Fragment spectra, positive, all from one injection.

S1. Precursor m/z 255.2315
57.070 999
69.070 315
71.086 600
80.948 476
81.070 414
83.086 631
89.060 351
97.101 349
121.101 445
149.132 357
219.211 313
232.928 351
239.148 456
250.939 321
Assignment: Likely formula C16H30O2 ([M+H]+, ion C16H31O2+). Retention time: 263 s.
Assigned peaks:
- 57.070 C4H9+
- 69.070 C5H9+
- 71.086 C5H11+
- 81.070 C6H9+
- 83.086 C6H11+
- 97.101 C7H13+
- 121.101 C9H13+
- 219.211 C16H27+

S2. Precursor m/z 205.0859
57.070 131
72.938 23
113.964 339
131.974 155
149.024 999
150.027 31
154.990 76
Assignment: [M+H-H2O]+ of C12H14O4, probably Monobutyl phthalate, CCCCOC(=O)c1ccccc1C(=O)O. Class: Benzene and substituted derivatives. Retention time: 282 s.
Ranked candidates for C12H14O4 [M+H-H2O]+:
- Monobutyl phthalate, CCCCOC(=O)c1ccccc1C(=O)O (74%)
- other (26%)
Assigned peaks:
- 57.070 C4H9+ (piece *CCCC)
- 149.024 C8H5O3+ (piece *C(=O)c1ccccc1C(=O)O)

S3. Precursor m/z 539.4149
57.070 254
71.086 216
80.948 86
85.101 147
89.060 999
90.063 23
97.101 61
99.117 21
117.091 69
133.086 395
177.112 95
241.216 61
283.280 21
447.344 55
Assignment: [M+H]+ of C28H58O9; probably Octaethylene glycol monododecyl ether, CCCCCCCCCCCCOCCOCCOCCOCCOCCOCCOCCOCCO or a near isomer. Class: Organooxygen compounds. Retention time: 293 s.
Ranked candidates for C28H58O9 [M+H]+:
- Octaethylene glycol monododecyl ether, CCCCCCCCCCCCOCCOCCOCCOCCOCCOCCOCCOCCO (71%)
- other (29%)
Assigned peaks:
- 57.070 C4H9+
- 71.086 C5H11+
- 85.101 C6H13+
- 89.060 C4H9O2+
- 97.101 C7H13+
- 117.091 C6H13O2+
- 133.086 C6H13O3+
- 177.112 C8H17O4+
- 241.216 C15H29O2+

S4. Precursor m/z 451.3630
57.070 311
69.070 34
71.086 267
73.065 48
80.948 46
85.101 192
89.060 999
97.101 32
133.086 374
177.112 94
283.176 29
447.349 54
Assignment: Tentatively Hexaethylene glycol monododecyl ether, CCCCCCCCCCCCOCCOCCOCCOCCOCCOCCO or a related isomer (C24H50O7, [M+H]+). Class: Organooxygen compounds. Retention time: 294 s.
Ranked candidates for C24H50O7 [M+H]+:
- Hexaethylene glycol monododecyl ether, CCCCCCCCCCCCOCCOCCOCCOCCOCCOCCO (56%)
- other (44%)
Assigned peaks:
- 57.070 C4H9+
- 71.086 C5H11+
- 73.065 C4H9O+
- 85.101 C6H13+

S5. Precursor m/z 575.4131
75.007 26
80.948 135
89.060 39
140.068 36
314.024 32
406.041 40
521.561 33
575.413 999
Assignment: Composition C29H60NaO9+; not identified further. Another ion of the same compound would help confirm this. Retention time: 304 s.

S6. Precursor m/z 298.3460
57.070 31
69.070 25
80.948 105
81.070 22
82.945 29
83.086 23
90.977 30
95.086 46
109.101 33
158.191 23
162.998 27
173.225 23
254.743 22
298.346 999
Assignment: Fragments with one fitting formula: 95.086 C7H11+, 83.086 C6H11+, 81.070 C6H9+, 69.070 C5H9+, 57.070 C4H9+. Retention time: 307 s.

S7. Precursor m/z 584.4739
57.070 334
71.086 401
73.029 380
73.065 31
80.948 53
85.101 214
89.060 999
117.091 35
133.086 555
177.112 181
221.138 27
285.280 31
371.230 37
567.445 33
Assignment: Tentatively CCCCCCCCCCCCCCOCCOCCOCCOCCOCCOCCOCCOCCO or a related isomer (C30H62O9, [M+NH4]+). Retention time: 313 s.
Ranked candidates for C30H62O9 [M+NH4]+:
- CCCCCCCCCCCCCCOCCOCCOCCOCCOCCOCCOCCOCCO (59%)
- other (41%)
Assigned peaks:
- 57.070 C4H9+
- 71.086 C5H11+
- 73.029 C3H5O2+
- 85.101 C6H13+
- 89.060 C4H9O2+
- 133.086 C6H13O3+
- 177.112 C8H17O4+

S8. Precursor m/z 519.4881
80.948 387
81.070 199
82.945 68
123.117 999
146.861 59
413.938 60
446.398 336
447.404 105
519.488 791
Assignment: Likely formula C33H62N2O2 ([M+H]+, ion C33H63N2O2+). Retention time: 313 s.
Ranked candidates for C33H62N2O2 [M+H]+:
- CCCCCCCCCCCCCCCCCCCCC1CC(=O)N(C2CC(C)(C)NC(C)(C)C2)C1=O (in silico) (19%)
- other (81%)
Assigned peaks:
- 81.070 C6H9+
- 123.117 C9H15+
- 446.398 C29H52NO2+
- 519.488 precursor

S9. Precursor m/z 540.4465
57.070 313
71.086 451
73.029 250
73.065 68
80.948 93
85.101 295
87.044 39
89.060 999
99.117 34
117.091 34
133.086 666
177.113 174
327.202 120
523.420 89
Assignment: Tentatively CCCCCCCCCCCCCCOCCOCCOCCOCCOCCOCCOCCO or a related isomer (C28H58O8, [M+NH4]+). Class: Organooxygen compounds. Retention time: 314 s.
Ranked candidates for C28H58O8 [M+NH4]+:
- CCCCCCCCCCCCCCOCCOCCOCCOCCOCCOCCOCCO (60%)
- other (40%)
Assigned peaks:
- 57.070 C4H9+
- 71.086 C5H11+
- 73.029 C3H5O2+
- 73.065 C4H9O+
- 85.101 C6H13+
- 327.202 C14H31O8+
- 523.420 C28H59O8+

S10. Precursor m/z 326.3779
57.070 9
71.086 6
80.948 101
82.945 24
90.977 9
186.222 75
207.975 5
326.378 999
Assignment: Best ion formula, uncertain: C22H48N+. Retention time: 321 s.

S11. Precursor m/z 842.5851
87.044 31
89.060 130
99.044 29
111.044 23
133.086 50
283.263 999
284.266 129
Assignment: Fragments with one fitting formula: 133.086 C6H13O3+, 89.060 C4H9O2+. Retention time: 327 s.

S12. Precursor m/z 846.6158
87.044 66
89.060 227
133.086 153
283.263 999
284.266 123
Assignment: [M+NH4]+ of C42H84O15; probably CCCCCCCCCCCCCCCC(=O)OCCOCCOCCOCCOCCOCCOCCOCCOCCOCCOCCOCCOCCO or a near isomer. Class: Fatty Acyls. Retention time: 329 s.
Ranked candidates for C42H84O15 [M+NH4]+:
- CCCCCCCCCCCCCCCC(=O)OCCOCCOCCOCCOCCOCCOCCOCCOCCOCCOCCOCCOCCO (74%)
- other (26%)
Assigned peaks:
- 87.044 C4H7O2+
- 89.060 C4H9O2+
- 133.086 C6H13O3+
- 283.263 C18H35O2+

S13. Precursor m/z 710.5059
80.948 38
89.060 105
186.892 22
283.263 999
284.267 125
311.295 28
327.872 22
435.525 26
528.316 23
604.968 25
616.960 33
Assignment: Tentative formulas, best first: C36H72NO12+ 0.09. Fragments with one fitting formula: 89.060 C4H9O2+. Retention time: 330 s.

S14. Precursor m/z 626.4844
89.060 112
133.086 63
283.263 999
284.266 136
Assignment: [M+NH4]+ of C32H64O10; probably CCCCCCCCCCCCCCCC(=O)OCCOCCOCCOCCOCCOCCOCCOCCO or a near isomer. Retention time: 335 s.
Ranked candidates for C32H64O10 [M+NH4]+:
- CCCCCCCCCCCCCCCC(=O)OCCOCCOCCOCCOCCOCCOCCOCCO (79%)
- other (21%)
Assigned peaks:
- 89.060 C4H9O2+
- 133.086 C6H13O3+
- 283.263 C18H35O2+

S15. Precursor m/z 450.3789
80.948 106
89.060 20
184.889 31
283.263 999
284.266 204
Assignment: Composition C24H52NO6+; not identified further. Some main peaks are unassigned, so the spectrum may be mixed. Retention time: 338 s.

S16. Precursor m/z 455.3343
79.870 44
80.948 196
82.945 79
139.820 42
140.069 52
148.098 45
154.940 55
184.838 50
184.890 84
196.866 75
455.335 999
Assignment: Composition C24H48NaO6+; not identified further. Another ion of the same compound would help confirm this. Retention time: 338 s.

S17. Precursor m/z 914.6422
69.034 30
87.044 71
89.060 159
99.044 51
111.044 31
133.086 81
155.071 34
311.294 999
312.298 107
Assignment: Fragments with one fitting formula: 133.086 C6H13O3+, 99.044 C5H7O2+, 89.060 C4H9O2+, 87.044 C4H7O2+. Retention time: 349 s.

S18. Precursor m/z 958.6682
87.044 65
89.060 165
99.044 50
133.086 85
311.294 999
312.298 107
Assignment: Fragments with one fitting formula: 133.086 C6H13O3+, 99.044 C5H7O2+, 89.060 C4H9O2+, 87.044 C4H7O2+. Retention time: 349 s.

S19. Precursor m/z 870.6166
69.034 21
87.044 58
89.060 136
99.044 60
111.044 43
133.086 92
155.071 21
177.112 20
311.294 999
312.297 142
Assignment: Fragments with one fitting formula: 133.086 C6H13O3+, 99.044 C5H7O2+, 89.060 C4H9O2+, 87.044 C4H7O2+. Retention time: 351 s.

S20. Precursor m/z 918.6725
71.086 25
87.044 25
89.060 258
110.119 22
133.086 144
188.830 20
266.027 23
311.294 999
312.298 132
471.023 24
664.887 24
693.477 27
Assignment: Tentatively CCCCCCCCCCCCCCCCCC(=O)OCCOCCOCCOCCOCCOCCOCCOCCOCCOCCOCCOCCOCCOCCO or a related isomer (C46H92O16, [M+NH4]+). Class: Fatty Acyls. Retention time: 352 s.
Ranked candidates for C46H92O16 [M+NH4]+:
- CCCCCCCCCCCCCCCCCC(=O)OCCOCCOCCOCCOCCOCCOCCOCCOCCOCCOCCOCCOCCOCCO (70%)
- other (30%)
Assigned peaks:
- 89.060 C4H9O2+
- 133.086 C6H13O3+
- 311.294 C20H39O2+

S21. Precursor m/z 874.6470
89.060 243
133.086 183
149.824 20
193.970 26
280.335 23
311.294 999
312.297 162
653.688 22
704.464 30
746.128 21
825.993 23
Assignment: Likely formula C44H88O15 ([M+NH4]+, ion C44H92NO15+). Retention time: 354 s.
Ranked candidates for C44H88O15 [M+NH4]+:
- CCCCCCCCCCCCCCCCCC(=O)OCCOCCOCCOCCOCCOCCOCCOCCOCCOCCOCCOCCOCCO (in silico) (22%)
- other (78%)
Assigned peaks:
- 89.060 C4H9O2+
- 133.086 C6H13O3+
- 311.294 C20H39O2+

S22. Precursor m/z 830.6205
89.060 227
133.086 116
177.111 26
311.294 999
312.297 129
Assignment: [M+NH4]+ of C42H84O14; probably CCCCCCCCCCCCCCCCCC(=O)OCCOCCOCCOCCOCCOCCOCCOCCOCCOCCOCCOCCO or a near isomer. Class: Fatty Acyls. Retention time: 354 s.
Ranked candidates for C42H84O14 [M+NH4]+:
- CCCCCCCCCCCCCCCCCC(=O)OCCOCCOCCOCCOCCOCCOCCOCCOCCOCCOCCOCCO (73%)
- other (27%)
Assigned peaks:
- 89.060 C4H9O2+
- 133.086 C6H13O3+
- 311.294 C20H39O2+

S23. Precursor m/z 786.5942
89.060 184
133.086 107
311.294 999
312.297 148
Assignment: Tentatively CCCCCCCCCCCCCCCCCC(=O)OCCOCCOCCOCCOCCOCCOCCOCCOCCOCCOCCO or a related isomer (C40H80O13, [M+NH4]+). Class: Fatty Acyls. Retention time: 355 s.
Ranked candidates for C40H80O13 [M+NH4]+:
- CCCCCCCCCCCCCCCCCC(=O)OCCOCCOCCOCCOCCOCCOCCOCCOCCOCCOCCO (68%)
- other (32%)
Assigned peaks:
- 89.060 C4H9O2+
- 133.086 C6H13O3+
- 311.294 C20H39O2+

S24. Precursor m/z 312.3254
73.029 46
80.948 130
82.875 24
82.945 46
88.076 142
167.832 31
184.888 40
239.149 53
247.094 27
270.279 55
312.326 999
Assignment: Best ion formula, uncertain: C20H42NO+. Retention time: 355 s.

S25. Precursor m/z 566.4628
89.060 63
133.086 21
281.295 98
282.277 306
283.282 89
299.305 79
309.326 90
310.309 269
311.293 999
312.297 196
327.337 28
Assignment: Best ion formula, uncertain: C30H64NO8+. The call may need more than this one scan. Retention time: 359 s.

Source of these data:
Species: Leptospira
Acquired on: Q Exactive
Preparation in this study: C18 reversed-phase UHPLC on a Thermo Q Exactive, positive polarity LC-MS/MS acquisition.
Method: C18 RP-UHPLC Q Exactive positive mode
